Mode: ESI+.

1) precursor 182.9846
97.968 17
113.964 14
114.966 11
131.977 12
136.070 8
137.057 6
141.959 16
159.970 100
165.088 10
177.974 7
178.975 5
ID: Reads as inorganic or metal-containing ion. Confidence 0.80. Eluted at 0.8 min.

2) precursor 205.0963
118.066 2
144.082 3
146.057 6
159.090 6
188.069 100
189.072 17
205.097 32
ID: [M+H]+ of C11H12N2O2, probably Tryptophan, NC(Cc1c[nH]c2ccccc12)C(=O)O. Class: Indoles and derivatives. Confidence 0.82. Eluted at 0.8 min.
Possible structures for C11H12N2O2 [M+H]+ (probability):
- Tryptophan, NC(Cc1c[nH]c2ccccc12)C(=O)O, p=0.82
- none of these, p=0.18
Fragment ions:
- 159.090 = C10H11N2+ tryptophan immonium
- 188.069 = C11H10NO2+
- 205.097 = C11H13N2O2+ (precursor)

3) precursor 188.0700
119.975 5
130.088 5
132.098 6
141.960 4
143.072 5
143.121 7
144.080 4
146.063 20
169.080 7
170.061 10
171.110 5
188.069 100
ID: Composition C11H10NO2+; not identified further. Eluted at 0.8 min.

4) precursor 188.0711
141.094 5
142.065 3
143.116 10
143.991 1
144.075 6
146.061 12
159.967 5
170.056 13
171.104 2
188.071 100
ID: Composition C11H10NO2+; not identified further. Eluted at 0.8 min.

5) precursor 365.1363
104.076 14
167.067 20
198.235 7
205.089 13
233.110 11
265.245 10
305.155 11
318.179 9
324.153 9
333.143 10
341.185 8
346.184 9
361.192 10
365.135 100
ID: Tentative composition C20H22NaO5+. Another ion of the same compound would help confirm this. Eluted at 0.9 min.

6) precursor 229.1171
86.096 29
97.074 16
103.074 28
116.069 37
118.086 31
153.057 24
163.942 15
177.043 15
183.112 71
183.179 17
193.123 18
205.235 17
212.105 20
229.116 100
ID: Mass differences fit CH2O2 to 183.112, C5H8O4 to 97.074. By mass alone: 118.086 C5H12NO2+, 86.096 C5H12N+. Commonly read as 86.096 (leucine or isoleucine immonium), though other structures fit. Eluted at 0.9 min.

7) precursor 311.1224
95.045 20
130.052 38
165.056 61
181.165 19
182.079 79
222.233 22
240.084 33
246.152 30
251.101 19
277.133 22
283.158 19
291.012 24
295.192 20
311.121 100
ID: [M+H]+ of C14H18N2O6; a weak lead is Glutamyltyrosine, NC(CCC(=O)NC(Cc1ccc(O)cc1)C(=O)O)C(=O)O or something close to it. Eluted at 0.9 min.

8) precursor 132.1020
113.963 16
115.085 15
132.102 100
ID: Tentative composition C6H14NO2+. This scan alone may not settle the call. Eluted at 0.9 min.

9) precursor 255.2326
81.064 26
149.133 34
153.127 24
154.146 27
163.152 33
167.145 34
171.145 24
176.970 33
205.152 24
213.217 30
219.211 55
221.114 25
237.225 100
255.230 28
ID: C16H31O2+; most likely C16H30O2 as [M+H]+. No structure assigned. Much of the strong signal is not assigned to this ion. Eluted at 0.9 min.

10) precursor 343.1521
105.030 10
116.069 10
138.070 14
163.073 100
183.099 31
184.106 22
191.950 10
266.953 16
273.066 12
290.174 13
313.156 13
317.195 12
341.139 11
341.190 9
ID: Tentative composition C20H23O5+. Much of the strong signal is not assigned to this ion. Eluted at 1.0 min.

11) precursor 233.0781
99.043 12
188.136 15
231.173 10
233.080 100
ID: Tentative composition C11H14NaO4+. Eluted at 1.0 min.

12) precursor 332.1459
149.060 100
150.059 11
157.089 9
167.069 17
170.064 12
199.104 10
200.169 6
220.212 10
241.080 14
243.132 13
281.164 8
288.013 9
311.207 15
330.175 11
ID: Composition C18H22NO5+; not identified further. This scan alone may not settle the call. Confidence 0.94. Eluted at 1.1 min.
Fragment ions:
- 149.060 = C9H9O2+
- 167.069 = C9H11O3+

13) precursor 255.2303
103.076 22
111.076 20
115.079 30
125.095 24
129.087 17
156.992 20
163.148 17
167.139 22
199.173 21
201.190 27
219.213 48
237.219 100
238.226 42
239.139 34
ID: C16H31O2+; most likely C16H30O2 as [M+H]+. No structure assigned. Much of the strong signal is not assigned to this ion. Eluted at 1.2 min.

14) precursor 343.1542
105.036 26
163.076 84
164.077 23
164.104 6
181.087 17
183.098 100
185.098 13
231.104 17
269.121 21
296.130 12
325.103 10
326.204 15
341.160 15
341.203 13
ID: Tentative composition C20H23O5+. Much of the strong signal is not assigned to this ion. Eluted at 1.2 min.

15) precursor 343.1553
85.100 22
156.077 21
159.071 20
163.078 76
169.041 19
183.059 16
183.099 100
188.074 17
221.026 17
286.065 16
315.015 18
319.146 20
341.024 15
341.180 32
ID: Composition C20H23O5+; not identified further. This scan alone may not settle the call. Much of the strong signal is not assigned to this ion. Eluted at 1.2 min.

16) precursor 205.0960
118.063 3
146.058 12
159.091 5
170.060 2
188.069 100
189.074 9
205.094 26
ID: Composition C11H13N2O2+; not identified further. This scan alone may not settle the call. Eluted at 1.3 min.

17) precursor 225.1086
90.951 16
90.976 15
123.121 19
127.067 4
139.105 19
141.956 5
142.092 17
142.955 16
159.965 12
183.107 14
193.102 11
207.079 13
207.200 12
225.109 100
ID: Tentative composition C10H18NaO4+. This scan alone may not settle the call. Much of the strong signal is not assigned to this ion. Eluted at 1.3 min.

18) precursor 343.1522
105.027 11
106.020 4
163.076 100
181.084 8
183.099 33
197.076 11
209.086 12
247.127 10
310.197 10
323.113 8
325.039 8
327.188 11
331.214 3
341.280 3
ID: Tentatively Di(propylene glycol) dibenzoate, CC(COCC(C)OC(=O)c1ccccc1)OC(=O)c1ccccc1 (C20H22O5, [M+H]+). This scan alone may not settle the call. Confidence 0.53. Eluted at 1.3 min.
Possible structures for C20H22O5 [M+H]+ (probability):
- Di(propylene glycol) dibenzoate, CC(COCC(C)OC(=O)c1ccccc1)OC(=O)c1ccccc1, p=0.53
- 2-(2-benzoyloxypropoxy)propyl benzoate, CC(COC(=O)c1ccccc1)OCC(C)OC(=O)c1ccccc1, p=0.03
- none of these, p=0.44
Fragment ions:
- 163.076 = C10H11O2+
- 181.084 = C10H13O3+

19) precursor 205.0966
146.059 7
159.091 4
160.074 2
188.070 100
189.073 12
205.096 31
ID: [M+H]+ of C11H12N2O2, probably Tryptophan, NC(Cc1c[nH]c2ccccc12)C(=O)O. Confidence 0.78. Eluted at 1.3 min.
Possible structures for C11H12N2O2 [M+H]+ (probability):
- Tryptophan, NC(Cc1c[nH]c2ccccc12)C(=O)O, p=0.78
- none of these, p=0.22
Fragment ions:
- 146.059 = C9H8NO+
- 159.091 = C10H11N2+ tryptophan immonium
- 188.070 = C11H10NO2+
- 205.096 = C11H13N2O2+ (precursor)

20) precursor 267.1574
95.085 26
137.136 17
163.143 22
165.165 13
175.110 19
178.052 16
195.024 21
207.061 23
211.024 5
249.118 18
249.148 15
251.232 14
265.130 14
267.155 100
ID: Mass differences fit H2O to 249.148. By mass alone: 163.143 C7H19N2O2+, 95.085 C7H11+. Eluted at 1.3 min.

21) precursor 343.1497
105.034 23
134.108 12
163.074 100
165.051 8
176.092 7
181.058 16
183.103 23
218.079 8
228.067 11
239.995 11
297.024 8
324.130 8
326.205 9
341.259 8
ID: Formula candidates: C15H23N2O7+ 0.10. Eluted at 1.3 min.

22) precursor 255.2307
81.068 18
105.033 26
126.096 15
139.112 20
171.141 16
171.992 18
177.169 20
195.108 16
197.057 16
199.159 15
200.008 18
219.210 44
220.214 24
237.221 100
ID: C16H31O2+; most likely C16H30O2 as [M+H]+. No structure assigned. Much of the strong signal is not assigned to this ion. Eluted at 1.4 min.

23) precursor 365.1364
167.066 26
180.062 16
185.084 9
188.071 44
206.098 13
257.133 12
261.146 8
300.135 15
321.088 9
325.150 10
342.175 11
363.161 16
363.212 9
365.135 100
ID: Tentative composition C20H22NaO5+. Another ion of the same compound would help confirm this. Eluted at 1.5 min.

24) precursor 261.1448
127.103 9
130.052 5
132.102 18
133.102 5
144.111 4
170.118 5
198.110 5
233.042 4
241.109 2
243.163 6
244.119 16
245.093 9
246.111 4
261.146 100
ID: [M+H]+ of C11H20N2O5; a weak lead is gamma-Glutamylleucine, CC(C)CC(NC(=O)CCC(N)C(=O)O)C(=O)O or something close to it. Eluted at 1.5 min.

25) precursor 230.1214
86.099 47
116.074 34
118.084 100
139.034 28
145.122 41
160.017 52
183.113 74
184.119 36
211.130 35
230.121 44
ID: Composition C10H17N2O4+; not identified further. The selected precursor is its M+1 isotope peak. Eluted at 1.5 min.

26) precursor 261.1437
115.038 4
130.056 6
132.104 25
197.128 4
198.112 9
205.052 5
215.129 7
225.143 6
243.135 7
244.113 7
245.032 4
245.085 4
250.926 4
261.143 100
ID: Composition C11H21N2O5+; not identified further. Eluted at 1.5 min.

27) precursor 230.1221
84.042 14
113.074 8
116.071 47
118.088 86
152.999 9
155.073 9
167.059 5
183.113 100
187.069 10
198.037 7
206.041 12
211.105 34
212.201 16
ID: Tentative composition C10H17N2O4+. The selected precursor is its M+1 isotope peak. Eluted at 1.5 min.

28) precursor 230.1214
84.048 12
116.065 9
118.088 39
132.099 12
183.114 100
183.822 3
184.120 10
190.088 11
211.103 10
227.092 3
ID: C10H17N2O4+; most likely C10H16N2O4 as [M+H]+. No structure assigned. The selected precursor is its M+1 isotope peak. Confidence 0.87. Eluted at 1.5 min.

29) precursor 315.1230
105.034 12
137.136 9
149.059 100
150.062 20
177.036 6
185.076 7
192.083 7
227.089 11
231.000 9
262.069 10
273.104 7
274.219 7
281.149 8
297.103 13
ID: Tentative composition C18H19O5+. This scan alone may not settle the call. Confidence 0.77. Eluted at 1.5 min.
Fragment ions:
- 105.034 = C7H5O+
- 149.059 = C9H9O2+
- 227.089 = C11H15O5+

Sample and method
Species: Homo sapiens
Acquired on: maXis
Preparation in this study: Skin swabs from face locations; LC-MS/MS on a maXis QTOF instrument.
Time: day 1, 8 hours after first use
Material: facial skin swab
Treatment: Colgate facial cleanser
Title: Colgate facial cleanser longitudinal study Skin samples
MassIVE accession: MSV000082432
